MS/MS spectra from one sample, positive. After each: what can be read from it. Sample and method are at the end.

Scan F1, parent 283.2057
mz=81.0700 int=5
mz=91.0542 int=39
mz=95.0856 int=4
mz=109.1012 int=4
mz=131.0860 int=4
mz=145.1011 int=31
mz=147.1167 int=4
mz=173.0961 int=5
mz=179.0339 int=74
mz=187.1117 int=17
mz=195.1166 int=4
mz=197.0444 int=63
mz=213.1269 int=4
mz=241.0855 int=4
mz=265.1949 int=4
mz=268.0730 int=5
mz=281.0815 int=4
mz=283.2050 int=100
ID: Likely formula C20H26O ([M+H]+, ion C20H27O+). Retention 358 s.

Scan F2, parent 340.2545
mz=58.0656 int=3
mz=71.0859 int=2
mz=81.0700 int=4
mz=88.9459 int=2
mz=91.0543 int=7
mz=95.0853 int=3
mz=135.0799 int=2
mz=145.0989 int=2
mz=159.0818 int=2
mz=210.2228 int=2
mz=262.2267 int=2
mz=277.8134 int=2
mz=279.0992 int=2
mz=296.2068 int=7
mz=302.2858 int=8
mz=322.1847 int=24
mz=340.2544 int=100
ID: Small ions: 135.0799 C9H11O+, 95.0853 C7H11+, 91.0543 C7H7+, 81.0700 C6H9+, 71.0859 C5H11+. Retention 362 s.

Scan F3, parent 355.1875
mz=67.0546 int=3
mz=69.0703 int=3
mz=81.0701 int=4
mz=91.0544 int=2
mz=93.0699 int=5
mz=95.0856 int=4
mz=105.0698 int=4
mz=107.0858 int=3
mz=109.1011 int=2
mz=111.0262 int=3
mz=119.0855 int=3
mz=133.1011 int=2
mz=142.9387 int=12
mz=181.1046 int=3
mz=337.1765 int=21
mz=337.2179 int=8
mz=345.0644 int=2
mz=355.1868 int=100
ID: Likely formula C20H28O4 ([M+Na]+, ion C20H28NaO4+). Estimated probability 0.73. Retention 362 s.
Peak formulas, by exact mass: 67.0546: C5H7+ | 69.0703: C5H9+ | 81.0701: C6H9+ | 91.0544: C7H7+ | 93.0699: C7H9+ | 95.0856: C7H11+ | 105.0698: C8H9+ | 107.0858: C8H11+ | 109.1011: C8H13+ | 119.0855: C9H11+ | 133.1011: C10H13+ | 337.1765: C20H26NaO3+ | 355.1868: C20H28NaO4+ precursor

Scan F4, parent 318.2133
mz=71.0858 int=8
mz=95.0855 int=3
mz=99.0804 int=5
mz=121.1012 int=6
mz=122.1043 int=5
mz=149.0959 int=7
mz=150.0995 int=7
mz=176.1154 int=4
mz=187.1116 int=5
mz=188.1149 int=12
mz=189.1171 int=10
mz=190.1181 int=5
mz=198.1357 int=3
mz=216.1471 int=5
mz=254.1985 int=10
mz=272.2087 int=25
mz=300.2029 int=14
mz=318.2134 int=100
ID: Neutral losses: H2O to 300.2029, CH2O2 to 272.2087. Small ions: 149.0959 C10H13O+, 99.0804 C6H11O+, 95.0855 C7H11+, 71.0858 C5H11+. Retention 363 s.

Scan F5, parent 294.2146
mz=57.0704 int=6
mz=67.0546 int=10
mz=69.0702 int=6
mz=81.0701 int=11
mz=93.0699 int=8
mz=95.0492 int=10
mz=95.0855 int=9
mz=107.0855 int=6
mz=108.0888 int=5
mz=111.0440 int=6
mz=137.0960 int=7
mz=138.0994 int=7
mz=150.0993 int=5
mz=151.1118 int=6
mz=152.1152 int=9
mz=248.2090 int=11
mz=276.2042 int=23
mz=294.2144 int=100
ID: The ion is C18H29O3+. What was isolated is the M+1 isotope of that ion. Estimated probability 0.98. Retention 369 s.

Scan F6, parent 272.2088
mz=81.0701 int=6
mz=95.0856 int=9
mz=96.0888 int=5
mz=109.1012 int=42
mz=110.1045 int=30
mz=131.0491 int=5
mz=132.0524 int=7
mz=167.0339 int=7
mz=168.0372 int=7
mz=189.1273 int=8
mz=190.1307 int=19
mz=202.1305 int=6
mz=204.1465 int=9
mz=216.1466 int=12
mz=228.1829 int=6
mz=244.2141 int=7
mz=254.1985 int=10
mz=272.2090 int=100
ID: Neutral losses: H2O to 254.1985, CO to 244.2141, C4H8 to 216.1466, C5H8 to 204.1465. Small ions: 109.1012 C8H13+, 95.0856 C7H11+, 81.0701 C6H9+. Retention 370 s.

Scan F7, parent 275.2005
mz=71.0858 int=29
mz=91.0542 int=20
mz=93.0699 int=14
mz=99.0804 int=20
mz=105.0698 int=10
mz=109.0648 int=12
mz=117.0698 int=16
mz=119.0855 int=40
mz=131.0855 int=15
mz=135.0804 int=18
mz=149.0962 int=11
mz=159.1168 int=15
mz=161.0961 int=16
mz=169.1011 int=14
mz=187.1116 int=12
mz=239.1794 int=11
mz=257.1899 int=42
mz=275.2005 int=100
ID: Tentatively the lipid FA 18:4;O (C18H28O3, [M+H-H2O]+). Estimated probability 0.63. Retention 377 s.
Peak formulas, by exact mass: 71.0858: C5H11+ | 91.0542: C7H7+ | 93.0699: C7H9+ | 99.0804: C6H11O+ | 105.0698: C8H9+ | 109.0648: C7H9O+ | 117.0698: C9H9+ | 119.0855: C9H11+ | 131.0855: C10H11+ | 135.0804: C9H11O+ | 149.0962: C10H13O+ | 159.1168: C12H15+ | 161.0961: C11H13O+ | 187.1116: C13H15O+ | 239.1794: C18H23+ | 257.1899: C18H25O+ | 275.2005: C18H27O2+ precursor

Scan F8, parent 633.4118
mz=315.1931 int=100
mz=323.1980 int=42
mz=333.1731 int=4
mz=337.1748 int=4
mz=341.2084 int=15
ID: Ion formula probably C38H58NaO6+. Estimated probability 0.54. Retention 378 s.
Ranked candidates for C38H58O6 [M+Na]+: C=C(C)C1CCC2(C(=O)O)CCC3(C)C(CCC4C5(C)CCC(OC(=O)C6CC(C(=O)O)C6(C)C)C(C)(C)C5CCC43C)C12: 0.13 | not listed: 0.87
Peak formulas, by exact mass: 315.1931: C18H28NaO3+ | 323.1980: C20H28NaO2+ | 341.2084: C20H30NaO3+

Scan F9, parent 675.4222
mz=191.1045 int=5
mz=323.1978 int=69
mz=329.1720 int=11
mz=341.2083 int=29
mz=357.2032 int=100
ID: Ion formula probably C40H60NaO7+. Estimated probability 0.68. Retention 379 s.
Peak formulas, by exact mass: 191.1045: C10H16NaO2+ | 323.1978: C20H28NaO2+ | 329.1720: C18H26NaO4+ | 341.2083: C20H30NaO3+ | 357.2032: C20H30NaO4+

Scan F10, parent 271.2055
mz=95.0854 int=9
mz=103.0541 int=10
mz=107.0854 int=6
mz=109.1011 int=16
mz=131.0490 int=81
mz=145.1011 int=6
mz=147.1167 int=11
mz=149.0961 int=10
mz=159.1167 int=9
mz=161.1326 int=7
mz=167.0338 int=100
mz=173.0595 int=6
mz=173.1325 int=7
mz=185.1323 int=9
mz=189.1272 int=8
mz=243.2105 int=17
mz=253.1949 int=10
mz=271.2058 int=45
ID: The ion is C19H27O+. Estimated probability 1.00. Retention 380 s.
Peak formulas, by exact mass: 95.0854: C7H11+ | 103.0541: C8H7+ | 107.0854: C8H11+ | 109.1011: C8H13+ | 131.0490: C9H7O+ | 145.1011: C11H13+ | 147.1167: C11H15+ | 149.0961: C10H13O+ | 159.1167: C12H15+ | 161.1326: C12H17+ | 173.1325: C13H17+ | 185.1323: C14H17+ | 189.1272: C13H17O+ | 243.2105: C18H27+ | 253.1949: C19H25+ | 271.2058: C19H27O+ precursor

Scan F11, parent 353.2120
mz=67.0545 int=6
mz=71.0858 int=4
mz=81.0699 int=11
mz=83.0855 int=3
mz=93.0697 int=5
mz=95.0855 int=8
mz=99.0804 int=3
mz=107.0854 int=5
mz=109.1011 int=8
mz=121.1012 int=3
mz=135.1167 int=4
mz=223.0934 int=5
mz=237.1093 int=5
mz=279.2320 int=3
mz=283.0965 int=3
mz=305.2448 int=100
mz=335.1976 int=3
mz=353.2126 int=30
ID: Ion formula probably C23H29O3+. May be an in-source fragment. Much of the strong signal is not assigned to this ion. Retention 381 s.

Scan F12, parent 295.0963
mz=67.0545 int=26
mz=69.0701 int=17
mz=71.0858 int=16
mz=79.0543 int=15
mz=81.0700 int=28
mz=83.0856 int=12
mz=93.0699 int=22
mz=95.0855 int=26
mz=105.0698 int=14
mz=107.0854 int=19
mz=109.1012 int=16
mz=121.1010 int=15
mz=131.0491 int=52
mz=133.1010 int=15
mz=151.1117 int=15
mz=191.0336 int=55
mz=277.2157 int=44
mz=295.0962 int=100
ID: Ion formula probably C18H15O4+. Retention 383 s.

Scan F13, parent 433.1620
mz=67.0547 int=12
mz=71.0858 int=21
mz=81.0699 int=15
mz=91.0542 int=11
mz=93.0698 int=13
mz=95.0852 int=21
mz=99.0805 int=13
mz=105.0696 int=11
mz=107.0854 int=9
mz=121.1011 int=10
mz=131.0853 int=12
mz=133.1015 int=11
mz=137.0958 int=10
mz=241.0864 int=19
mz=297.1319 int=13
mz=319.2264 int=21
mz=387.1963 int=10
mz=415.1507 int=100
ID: Ion formula probably C24H26NaO6+. Estimated probability 0.53. Retention 385 s.
Peak formulas, by exact mass: 67.0547: C5H7+ | 71.0858: C5H11+ | 81.0699: C6H9+ | 91.0542: C7H7+ | 93.0698: C7H9+ | 95.0852: C7H11+ | 99.0805: C6H11O+ | 105.0696: C8H9+ | 107.0854: C8H11+ | 131.0853: C10H11+ | 133.1015: C10H13+ | 137.0958: C9H13O+ | 241.0864: C15H13O3+ | 415.1507: C24H24NaO5+

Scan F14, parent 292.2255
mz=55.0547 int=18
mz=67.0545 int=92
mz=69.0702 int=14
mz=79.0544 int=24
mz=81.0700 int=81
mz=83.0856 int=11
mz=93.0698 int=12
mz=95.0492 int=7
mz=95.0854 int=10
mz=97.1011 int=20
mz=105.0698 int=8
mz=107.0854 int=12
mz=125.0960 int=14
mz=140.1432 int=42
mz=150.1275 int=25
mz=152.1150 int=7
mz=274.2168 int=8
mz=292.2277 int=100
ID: Small ions: 150.1275 C10H16N+, 140.1432 C9H18N+, 125.0960 C8H13O+, 107.0854 C8H11+, 105.0698 C8H9+, 97.1011 C7H13+, 95.0854 C7H11+, 95.0492 C6H7O+, 93.0698 C7H9+, 83.0856 C6H11+, 81.0700 C6H9+, 79.0544 C6H7+, 69.0702 C5H9+, 67.0545 C5H7+, 55.0547 C4H7+. Retention 387 s.

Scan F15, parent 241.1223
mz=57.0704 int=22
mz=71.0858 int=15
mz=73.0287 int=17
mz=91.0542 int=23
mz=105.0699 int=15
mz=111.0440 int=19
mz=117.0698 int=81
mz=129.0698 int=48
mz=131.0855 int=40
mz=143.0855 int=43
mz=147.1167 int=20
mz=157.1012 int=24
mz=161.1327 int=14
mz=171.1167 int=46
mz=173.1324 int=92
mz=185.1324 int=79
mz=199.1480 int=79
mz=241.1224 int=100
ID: [M+H]+ of C16H16O2; best candidate, uncertain: 3,5-Dimethoxystilbene, COc1cc(C=Cc2ccccc2)cc(OC)c1. Estimated probability 0.55. Retention 395 s.
Ranked candidates for C16H16O2 [M+H]+: 3,5-Dimethoxystilbene, COc1cc(C=Cc2ccccc2)cc(OC)c1: 0.55 | not listed: 0.45
Peak formulas, by exact mass: 57.0704: C4H9+ | 71.0858: C5H11+ | 73.0287: C3H5O2+ | 91.0542: C7H7+ | 105.0699: C8H9+ | 111.0440: C6H7O2+ | 117.0698: C9H9+ | 129.0698: C10H9+ | 131.0855: C10H11+ | 143.0855: C11H11+ | 157.1012: C12H13+ | 171.1167: C13H15+ | 185.1324: C14H17+ | 241.1224: C16H17O2+ precursor

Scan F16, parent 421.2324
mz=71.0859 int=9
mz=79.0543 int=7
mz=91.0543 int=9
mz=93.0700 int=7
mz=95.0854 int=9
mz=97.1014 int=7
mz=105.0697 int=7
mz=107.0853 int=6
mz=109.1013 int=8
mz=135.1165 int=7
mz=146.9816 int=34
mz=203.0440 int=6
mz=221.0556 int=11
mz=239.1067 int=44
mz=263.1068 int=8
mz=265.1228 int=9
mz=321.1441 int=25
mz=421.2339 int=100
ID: Ion formula probably C18H39NaO7P+. Class: Organic phosphoric acids and derivatives. Estimated probability 0.88. Retention 396 s.
Peak formulas, by exact mass: 71.0859: C5H11+ | 79.0543: C6H7+ | 91.0543: C7H7+ | 93.0700: C7H9+ | 95.0854: C7H11+ | 97.1014: C7H13+ | 105.0697: C8H9+ | 107.0853: C8H11+ | 109.1013: C8H13+ | 135.1165: C10H15+ | 146.9816: C2H5NaO4P+ | 203.0440: C6H13NaO4P+ | 221.0556: C6H15NaO5P+ | 321.1441: C12H27NaO6P+ | 421.2339: C18H39NaO7P+ precursor

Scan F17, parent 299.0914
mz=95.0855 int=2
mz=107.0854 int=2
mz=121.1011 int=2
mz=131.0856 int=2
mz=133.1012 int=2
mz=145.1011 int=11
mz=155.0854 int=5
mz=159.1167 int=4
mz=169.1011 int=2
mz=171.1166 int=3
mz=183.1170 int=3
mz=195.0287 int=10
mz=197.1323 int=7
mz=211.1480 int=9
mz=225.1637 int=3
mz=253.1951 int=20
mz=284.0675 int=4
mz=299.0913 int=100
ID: Ion formula probably C17H15O5+. Retention 397 s.

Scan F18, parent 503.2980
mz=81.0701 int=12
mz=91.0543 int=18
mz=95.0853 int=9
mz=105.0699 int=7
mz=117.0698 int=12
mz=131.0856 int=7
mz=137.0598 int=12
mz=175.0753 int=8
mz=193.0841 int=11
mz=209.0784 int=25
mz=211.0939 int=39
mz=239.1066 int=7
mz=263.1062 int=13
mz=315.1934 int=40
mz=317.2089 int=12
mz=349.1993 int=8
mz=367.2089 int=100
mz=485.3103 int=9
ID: Ion formula probably C27H44NaO7+. Estimated probability 0.72. Retention 400 s.
Peak formulas, by exact mass: 81.0701: C6H9+ | 91.0543: C7H7+ | 95.0853: C7H11+ | 105.0699: C8H9+ | 117.0698: C9H9+ | 131.0856: C10H11+ | 137.0598: C8H9O2+ | 175.0753: C11H11O2+ | 193.0841: C9H14NaO3+ | 209.0784: C9H14NaO4+ | 211.0939: C9H16NaO4+ | 239.1066: C16H15O2+ | 263.1062: C18H15O2+ | 315.1934: C18H28NaO3+ | 317.2089: C18H30NaO3+ | 349.1993: C18H30NaO5+ | 367.2089: C18H32NaO6+

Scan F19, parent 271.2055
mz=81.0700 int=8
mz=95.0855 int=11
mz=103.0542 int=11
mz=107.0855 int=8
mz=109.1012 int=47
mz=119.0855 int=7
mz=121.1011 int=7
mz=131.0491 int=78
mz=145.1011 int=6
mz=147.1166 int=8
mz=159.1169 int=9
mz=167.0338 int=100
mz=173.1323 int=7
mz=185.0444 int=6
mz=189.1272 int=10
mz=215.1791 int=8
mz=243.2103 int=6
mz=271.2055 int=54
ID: The ion is C19H27O+. Estimated probability 1.00. Retention 408 s.
Peak formulas, by exact mass: 81.0700: C6H9+ | 95.0855: C7H11+ | 103.0542: C8H7+ | 107.0855: C8H11+ | 109.1012: C8H13+ | 119.0855: C9H11+ | 131.0491: C9H7O+ | 145.1011: C11H13+ | 147.1166: C11H15+ | 159.1169: C12H15+ | 173.1323: C13H17+ | 189.1272: C13H17O+ | 215.1791: C16H23+ | 243.2103: C18H27+ | 271.2055: C19H27O+ precursor

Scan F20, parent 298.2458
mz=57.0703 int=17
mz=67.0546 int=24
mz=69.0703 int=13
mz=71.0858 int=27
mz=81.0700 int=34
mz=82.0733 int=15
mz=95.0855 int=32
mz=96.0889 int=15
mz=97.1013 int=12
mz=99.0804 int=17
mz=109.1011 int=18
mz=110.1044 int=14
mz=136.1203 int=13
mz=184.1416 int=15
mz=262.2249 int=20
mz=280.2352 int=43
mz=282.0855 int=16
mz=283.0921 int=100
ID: The ion is C18H33O3+. What was isolated is the M+1 isotope of that ion. Retention 412 s.

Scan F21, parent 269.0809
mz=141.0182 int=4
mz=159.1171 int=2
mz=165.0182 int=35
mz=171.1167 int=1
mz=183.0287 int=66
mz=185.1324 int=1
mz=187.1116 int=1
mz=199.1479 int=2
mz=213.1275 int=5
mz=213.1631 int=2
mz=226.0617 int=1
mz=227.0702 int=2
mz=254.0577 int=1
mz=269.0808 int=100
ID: Ion formula probably C16H13O4+. Retention 414 s.

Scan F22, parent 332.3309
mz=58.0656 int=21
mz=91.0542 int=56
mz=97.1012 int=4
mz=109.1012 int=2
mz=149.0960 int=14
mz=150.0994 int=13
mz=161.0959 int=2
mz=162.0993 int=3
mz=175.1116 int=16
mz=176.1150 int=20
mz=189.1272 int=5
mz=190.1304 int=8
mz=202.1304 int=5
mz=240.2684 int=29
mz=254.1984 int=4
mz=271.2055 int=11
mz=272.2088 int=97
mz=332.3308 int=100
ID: The ion is C23H42N+. Retention 426 s.

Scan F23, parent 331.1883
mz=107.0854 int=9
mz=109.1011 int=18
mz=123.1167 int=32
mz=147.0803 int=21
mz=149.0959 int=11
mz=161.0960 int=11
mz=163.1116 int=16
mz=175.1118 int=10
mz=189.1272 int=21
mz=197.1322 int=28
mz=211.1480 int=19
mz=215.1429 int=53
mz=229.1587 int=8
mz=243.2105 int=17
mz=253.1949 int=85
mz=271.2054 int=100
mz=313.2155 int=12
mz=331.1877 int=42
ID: The ion is C18H28NaO4+. Another ion of the same compound would help confirm this. Estimated probability 0.94. Retention 433 s.
Peak formulas, by exact mass: 107.0854: C8H11+ | 109.1011: C8H13+ | 123.1167: C9H15+ | 147.0803: C10H11O+ | 149.0959: C10H13O+ | 161.0960: C11H13O+ | 163.1116: C11H15O+ | 175.1118: C12H15O+ | 189.1272: C13H17O+ | 197.1322: C15H17+ | 211.1480: C16H19+ | 215.1429: C15H19O+ | 229.1587: C16H21O+ | 331.1877: C18H28NaO4+ precursor

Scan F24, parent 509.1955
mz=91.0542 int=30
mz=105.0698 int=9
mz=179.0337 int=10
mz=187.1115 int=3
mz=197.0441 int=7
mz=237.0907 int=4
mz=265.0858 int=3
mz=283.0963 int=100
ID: Ion formula probably C32H29O6+. Estimated probability 0.65. Retention 433 s.
Peak formulas, by exact mass: 91.0542: C7H7+ | 105.0698: C8H9+ | 179.0337: C9H7O4+ | 197.0441: C9H9O5+ | 283.0963: C17H15O4+

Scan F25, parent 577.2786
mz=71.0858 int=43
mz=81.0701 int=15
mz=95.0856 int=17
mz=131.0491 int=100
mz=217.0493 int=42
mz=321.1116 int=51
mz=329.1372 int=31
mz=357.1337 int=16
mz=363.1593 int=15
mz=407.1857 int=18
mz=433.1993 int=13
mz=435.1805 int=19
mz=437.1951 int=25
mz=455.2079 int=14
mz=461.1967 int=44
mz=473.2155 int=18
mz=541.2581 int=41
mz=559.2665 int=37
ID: Neutral losses: 2 H2O to 541.2581. Small ions: 95.0856 C7H11+, 81.0701 C6H9+, 71.0858 C5H11+. Formula candidates: C33H38N4NaO4+ (100% of fragment height). Retention 434 s.

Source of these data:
Source given for the study: environmental samples
Acquired on: Q Exactive
Method: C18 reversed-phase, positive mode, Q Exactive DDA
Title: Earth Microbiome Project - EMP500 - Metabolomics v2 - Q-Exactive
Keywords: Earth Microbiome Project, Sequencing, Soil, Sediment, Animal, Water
